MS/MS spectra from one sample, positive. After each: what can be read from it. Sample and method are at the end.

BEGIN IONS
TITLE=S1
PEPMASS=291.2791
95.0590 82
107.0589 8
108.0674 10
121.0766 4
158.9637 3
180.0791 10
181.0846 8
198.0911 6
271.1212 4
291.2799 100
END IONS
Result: Formula candidates: C19H35N2+, score 0.57. If right, neutral C19H34N2, [M+H]+. Under C19H35N2+: fragment formulas: 121.0766 C7H9N2+, 107.0589 C6H7N2+, 95.0590 C5H7N2+. Retention time: 14.6 min.

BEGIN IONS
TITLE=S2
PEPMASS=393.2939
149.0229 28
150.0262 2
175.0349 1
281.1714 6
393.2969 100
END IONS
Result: Ion C22H42NaO4+, likely [M+Na]+ of C22H42O4; structure open. Retention time: 14.5 min.

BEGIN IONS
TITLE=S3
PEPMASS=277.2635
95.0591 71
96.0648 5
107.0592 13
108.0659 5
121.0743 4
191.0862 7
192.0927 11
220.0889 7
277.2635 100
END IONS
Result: Formula candidates: C18H33N2+, score 0.65. If right, neutral C18H32N2, [M+H]+. Under C18H33N2+: assigned ions: 121.0743 C7H9N2+, 107.0592 C6H7N2+, 95.0591 C5H7N2+. Retention time: 14.0 min.

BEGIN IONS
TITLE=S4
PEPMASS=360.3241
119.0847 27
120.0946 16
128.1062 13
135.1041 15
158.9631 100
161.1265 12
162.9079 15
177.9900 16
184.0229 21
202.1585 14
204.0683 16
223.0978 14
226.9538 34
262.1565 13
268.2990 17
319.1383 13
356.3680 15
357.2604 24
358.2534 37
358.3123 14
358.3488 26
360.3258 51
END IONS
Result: The ion is C22H43NNaO+. Another ion of the same compound would help confirm this. Much of the strong signal is not assigned to this ion. Retention time: 14.5 min.

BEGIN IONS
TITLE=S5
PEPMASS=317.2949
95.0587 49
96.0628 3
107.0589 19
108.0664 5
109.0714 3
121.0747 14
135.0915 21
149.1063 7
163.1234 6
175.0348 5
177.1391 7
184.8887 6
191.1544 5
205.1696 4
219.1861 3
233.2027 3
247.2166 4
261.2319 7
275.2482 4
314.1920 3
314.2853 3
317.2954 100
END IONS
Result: Mass differences fit C4H8 to 261.2319. Formula candidates: C21H37N2+, score 0.17. Retention time: 14.7 min.

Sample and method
Organism or sample type: Photorhabdus or Xenorhabdus
MS platform: impact
Preparation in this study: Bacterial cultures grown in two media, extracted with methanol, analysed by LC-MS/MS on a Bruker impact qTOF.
This injection: method: Bruker impact qTOF LC-MS/MS; extract: methanol; material: bacterial culture extract
Data set: PhotoXeno Thai screen
Repository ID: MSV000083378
